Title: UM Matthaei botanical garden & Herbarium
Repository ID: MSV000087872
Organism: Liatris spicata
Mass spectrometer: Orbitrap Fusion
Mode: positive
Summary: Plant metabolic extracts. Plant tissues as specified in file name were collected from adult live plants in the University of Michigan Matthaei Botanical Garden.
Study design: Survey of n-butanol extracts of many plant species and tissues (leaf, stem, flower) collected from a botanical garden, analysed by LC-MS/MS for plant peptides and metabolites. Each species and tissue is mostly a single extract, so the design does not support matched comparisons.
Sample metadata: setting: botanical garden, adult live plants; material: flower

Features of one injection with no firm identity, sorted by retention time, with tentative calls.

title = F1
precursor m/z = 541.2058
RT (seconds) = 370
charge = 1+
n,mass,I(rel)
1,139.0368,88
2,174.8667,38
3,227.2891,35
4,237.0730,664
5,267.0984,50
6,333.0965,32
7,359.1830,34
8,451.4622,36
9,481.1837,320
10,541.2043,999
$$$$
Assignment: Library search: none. Ranked ion formulas (unconfirmed): C27H34NaO10+ 0.19. Losses from the precursor: C2H4O2 to 481.1837.

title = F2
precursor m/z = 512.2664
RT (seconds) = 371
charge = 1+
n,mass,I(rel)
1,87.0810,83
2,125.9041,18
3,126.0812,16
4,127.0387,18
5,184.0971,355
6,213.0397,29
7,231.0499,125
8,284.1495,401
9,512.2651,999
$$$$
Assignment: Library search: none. Ranked ion formulas (unconfirmed): C26H42NO7S+ 0.29; C29H38NO7+ 0.19. Small ions: 87.0810 C5H11O+.

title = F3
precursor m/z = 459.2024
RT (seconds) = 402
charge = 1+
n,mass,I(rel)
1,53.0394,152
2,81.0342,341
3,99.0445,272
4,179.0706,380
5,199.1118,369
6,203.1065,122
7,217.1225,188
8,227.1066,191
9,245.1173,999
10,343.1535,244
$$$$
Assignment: Tentative composition C25H31O8+. Class: Prenol lipids.
Peak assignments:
- 53.0394 C4H5+
- 81.0342 C5H5O+
- 99.0445 C5H7O2+
- 179.0706 C10H11O3+
- 199.1118 C14H15O+
- 203.1065 C13H15O2+
- 217.1225 C14H17O2+
- 227.1066 C15H15O2+
- 245.1173 C15H17O3+
- 343.1535 C20H23O5+ (C5H8O3 lost)

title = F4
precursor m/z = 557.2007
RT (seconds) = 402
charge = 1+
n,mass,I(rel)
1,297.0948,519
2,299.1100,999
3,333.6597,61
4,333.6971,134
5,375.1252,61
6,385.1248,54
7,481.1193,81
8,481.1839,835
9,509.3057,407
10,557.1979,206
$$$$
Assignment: Tentative composition C27H34NaO11+. Another ion of the same compound would help confirm this.
Peak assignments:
- 297.0948 C12H18NaO7+
- 299.1100 C12H20NaO7+
- 375.1252 C14H24NaO10+ (C13H10O lost)
- 385.1248 C19H22NaO7+ (C8H12O4 lost)
- 557.1979 C27H34NaO11+ (precursor)

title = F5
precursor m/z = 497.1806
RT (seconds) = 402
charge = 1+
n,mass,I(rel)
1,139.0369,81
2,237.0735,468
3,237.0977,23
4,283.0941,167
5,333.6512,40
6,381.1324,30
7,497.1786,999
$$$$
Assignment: Tentative composition C27H29O9+. This scan alone may not settle the call.

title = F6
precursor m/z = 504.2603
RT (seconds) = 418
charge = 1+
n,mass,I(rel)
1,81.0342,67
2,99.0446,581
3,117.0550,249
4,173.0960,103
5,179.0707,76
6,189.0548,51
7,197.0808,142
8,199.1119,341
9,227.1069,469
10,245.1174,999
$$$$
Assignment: Tentative composition C27H38NO8+.
Peak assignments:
- 81.0342 C5H5O+
- 99.0446 C5H7O2+
- 117.0550 C5H9O3+
- 173.0960 C12H13O+
- 179.0707 C10H11O3+
- 189.0548 C11H9O3+
- 197.0808 C10H13O4+
- 199.1119 C14H15O+
- 227.1069 C15H15O2+
- 245.1174 C15H17O3+

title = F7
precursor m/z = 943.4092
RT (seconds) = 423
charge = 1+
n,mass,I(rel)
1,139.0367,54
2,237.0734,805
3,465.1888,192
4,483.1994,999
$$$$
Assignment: Tentative composition C50H64NaO16+.
Peak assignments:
- 139.0367 C5H8NaO3+
- 237.0734 C10H14NaO5+

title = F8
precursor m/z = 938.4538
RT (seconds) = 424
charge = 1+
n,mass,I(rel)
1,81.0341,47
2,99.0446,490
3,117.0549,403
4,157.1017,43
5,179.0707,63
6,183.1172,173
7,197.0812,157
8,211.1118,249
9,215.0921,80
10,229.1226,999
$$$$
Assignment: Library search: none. No formula scored well. Small ions: 117.0549 C5H9O3+, 99.0446 C5H7O2+.

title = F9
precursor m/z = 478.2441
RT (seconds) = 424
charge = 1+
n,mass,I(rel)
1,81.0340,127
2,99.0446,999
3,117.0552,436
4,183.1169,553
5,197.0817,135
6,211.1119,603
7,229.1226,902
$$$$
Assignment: Ion C25H36NO8+, likely [M+NH4]+ of C25H32O8; structure open. Class: Prenol lipids.
Structure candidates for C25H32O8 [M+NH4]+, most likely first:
- C=C1C(=O)OC2C=C(C)C(O)CC=C(C)CC(OC(=O)C(=CC)COC(=O)C(=CC)CO)C12 14%
- something else 86%
Peak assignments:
- 81.0340 C5H5O+
- 99.0446 C5H7O2+
- 117.0552 C5H9O3+
- 183.1169 C14H15+
- 197.0817 C10H13O4+
- 211.1119 C15H15O+
- 229.1226 C15H17O2+

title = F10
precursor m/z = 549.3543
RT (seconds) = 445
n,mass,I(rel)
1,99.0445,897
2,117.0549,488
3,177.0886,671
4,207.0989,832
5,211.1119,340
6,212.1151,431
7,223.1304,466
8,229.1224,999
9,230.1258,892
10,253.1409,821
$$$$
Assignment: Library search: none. No formula scored well. Small ions: 117.0549 C5H9O3+, 99.0445 C5H7O2+.

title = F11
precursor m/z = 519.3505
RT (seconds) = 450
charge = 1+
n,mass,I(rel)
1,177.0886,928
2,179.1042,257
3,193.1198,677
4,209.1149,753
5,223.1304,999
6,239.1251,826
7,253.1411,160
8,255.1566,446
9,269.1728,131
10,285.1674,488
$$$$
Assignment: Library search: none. No formula scored well.

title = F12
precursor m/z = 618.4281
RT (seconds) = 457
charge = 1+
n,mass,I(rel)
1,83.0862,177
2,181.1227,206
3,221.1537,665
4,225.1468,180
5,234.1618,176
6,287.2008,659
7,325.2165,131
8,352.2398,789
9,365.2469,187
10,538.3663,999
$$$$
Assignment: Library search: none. No formula scored well. Small ions: 83.0862 C6H11+.

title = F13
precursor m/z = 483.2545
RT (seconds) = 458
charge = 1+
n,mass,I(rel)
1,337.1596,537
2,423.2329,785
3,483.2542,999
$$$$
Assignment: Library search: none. Ranked ion formulas (unconfirmed): C20H39N2O11+ 0.39; C32H35O4+ 0.18. Losses from the precursor: C2H4O2 to 423.2329.

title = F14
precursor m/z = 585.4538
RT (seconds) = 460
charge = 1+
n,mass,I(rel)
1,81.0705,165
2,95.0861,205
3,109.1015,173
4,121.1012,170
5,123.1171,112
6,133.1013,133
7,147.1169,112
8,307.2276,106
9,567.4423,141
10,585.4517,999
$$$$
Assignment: Tentative composition C37H61O5+.
Peak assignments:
- 81.0705 C6H9+
- 95.0861 C7H11+
- 109.1015 C8H13+
- 121.1012 C9H13+
- 123.1171 C9H15+
- 133.1013 C10H13+
- 147.1169 C11H15+
- 307.2276 C19H31O3+
- 567.4423 C37H59O4+ (H2O lost)
- 585.4517 C37H61O5+ (precursor)

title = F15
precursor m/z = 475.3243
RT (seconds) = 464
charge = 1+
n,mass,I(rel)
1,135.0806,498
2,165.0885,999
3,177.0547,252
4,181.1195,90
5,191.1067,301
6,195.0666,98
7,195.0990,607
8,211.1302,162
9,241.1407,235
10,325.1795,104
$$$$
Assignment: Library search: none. No formula scored well. Small ions: 135.0806 C9H11O+.

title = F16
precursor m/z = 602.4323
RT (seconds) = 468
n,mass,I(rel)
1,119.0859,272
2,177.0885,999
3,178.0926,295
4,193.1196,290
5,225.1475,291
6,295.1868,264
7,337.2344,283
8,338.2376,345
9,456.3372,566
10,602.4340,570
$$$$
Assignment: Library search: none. No formula scored well. Small ions: 119.0859 C9H11+.

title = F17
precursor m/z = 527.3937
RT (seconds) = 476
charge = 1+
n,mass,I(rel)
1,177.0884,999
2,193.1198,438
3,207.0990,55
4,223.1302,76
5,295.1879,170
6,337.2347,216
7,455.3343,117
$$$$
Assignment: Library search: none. Ranked ion formulas (unconfirmed): C28H56NaO7+ 0.12.

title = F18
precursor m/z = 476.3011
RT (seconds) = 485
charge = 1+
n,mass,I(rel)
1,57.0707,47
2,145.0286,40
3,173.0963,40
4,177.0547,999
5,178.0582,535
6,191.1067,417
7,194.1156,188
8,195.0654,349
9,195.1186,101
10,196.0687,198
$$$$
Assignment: Tentative composition C27H42NO6+.
Peak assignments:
- 57.0707 C4H9+
- 145.0286 C9H5O2+
- 173.0963 C12H13O+
- 177.0547 C10H9O3+
- 191.1067 C12H15O2+
- 195.0654 C10H11O4+

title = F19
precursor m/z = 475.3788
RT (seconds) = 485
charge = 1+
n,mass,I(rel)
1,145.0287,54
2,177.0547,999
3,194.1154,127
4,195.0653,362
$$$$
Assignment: Tentatively icosyl (E)-3-(4-hydroxy-3-methoxyphenyl)prop-2-enoate, CCCCCCCCCCCCCCCCCCCCOC(=O)C=Cc1ccc(O)c(OC)c1 or a related isomer (C30H50O4, [M+H]+). Class: Cinnamic acids and derivatives.
Structure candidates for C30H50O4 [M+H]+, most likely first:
- icosyl (E)-3-(4-hydroxy-3-methoxyphenyl)prop-2-enoate, CCCCCCCCCCCCCCCCCCCCOC(=O)C=Cc1ccc(O)c(OC)c1 65%
- something else 35%
Peak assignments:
- 145.0287 C9H5O2+
- 177.0547 C10H9O3+
- 195.0653 C10H11O4+

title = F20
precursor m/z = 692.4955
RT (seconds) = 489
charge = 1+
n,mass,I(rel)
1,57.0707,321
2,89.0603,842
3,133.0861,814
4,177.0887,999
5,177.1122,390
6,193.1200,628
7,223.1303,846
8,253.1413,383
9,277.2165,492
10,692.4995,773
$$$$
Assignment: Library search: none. No formula scored well. Small ions: 133.0861 C6H13O3+, 89.0603 C4H9O2+, 57.0707 C4H9+.

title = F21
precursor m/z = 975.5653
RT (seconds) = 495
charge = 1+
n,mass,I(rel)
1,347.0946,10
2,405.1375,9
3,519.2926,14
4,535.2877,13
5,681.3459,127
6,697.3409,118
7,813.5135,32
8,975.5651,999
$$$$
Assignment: Tentative composition C43H90N2NaO16P2+. Another ion of the same compound would help confirm this.
Peak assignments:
- 813.5135 C37H80N2NaO11P2+ (C6H10O5 lost)
- 975.5651 C43H90N2NaO16P2+ (precursor)

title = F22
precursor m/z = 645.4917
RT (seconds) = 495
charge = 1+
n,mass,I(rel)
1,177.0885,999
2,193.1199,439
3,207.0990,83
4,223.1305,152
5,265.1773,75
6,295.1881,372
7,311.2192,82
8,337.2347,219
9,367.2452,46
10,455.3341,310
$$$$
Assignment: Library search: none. Ranked ion formulas (unconfirmed): C34H70NaO9+ 0.11.

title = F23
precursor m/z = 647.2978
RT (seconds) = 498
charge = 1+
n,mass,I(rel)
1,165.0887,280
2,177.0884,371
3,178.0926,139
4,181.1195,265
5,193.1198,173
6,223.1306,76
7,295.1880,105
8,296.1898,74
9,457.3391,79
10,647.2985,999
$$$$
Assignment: Tentatively CC(C)(c1ccc(OCC(O)COc2ccc(C(C)(C)c3ccc(OCC4CO4)cc3)cc2)cc1)c1ccc(OCC2CO2)cc1 (C39H44O7, [M+Na]+). Class: Benzene and substituted derivatives. Another ion of the same compound would help confirm this.
Peak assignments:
- 165.0887 C8H14NaO2+
- 177.0884 C9H14NaO2+
- 181.1195 C9H18NaO2+
- 193.1198 C10H18NaO2+
- 223.1306 C11H20NaO3+
- 295.1880 C15H28NaO4+
- 647.2985 C39H44NaO7+ (precursor)

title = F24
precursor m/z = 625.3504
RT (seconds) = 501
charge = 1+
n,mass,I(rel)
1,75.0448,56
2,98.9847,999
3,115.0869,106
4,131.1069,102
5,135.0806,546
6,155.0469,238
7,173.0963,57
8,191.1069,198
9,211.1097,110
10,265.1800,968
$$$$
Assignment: Ion C33H54O9P+, likely [M+H]+ of C33H53O9P; structure open.
Peak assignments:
- 75.0448 C3H7O2+
- 98.9847 H4O4P+
- 131.1069 C7H15O2+
- 135.0806 C9H11O+
- 155.0469 C4H12O4P+
- 173.0963 C12H13O+
- 191.1069 C12H15O2+
- 211.1097 C8H20O4P+
- 265.1800 C16H25O3+

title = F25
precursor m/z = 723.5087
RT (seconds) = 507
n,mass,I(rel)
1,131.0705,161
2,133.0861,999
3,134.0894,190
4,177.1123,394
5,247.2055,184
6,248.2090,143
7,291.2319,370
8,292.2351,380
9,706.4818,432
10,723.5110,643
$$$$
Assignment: Tentatively CCCCCCCCCc1ccc(OCCOCCOCCOCCOCCOCCOCCOCCOCCOCCOCCO)cc1 or a related isomer (C37H68O12, [M+NH4]+). Class: Phenol ethers. The selected precursor is its M+1 isotope peak.
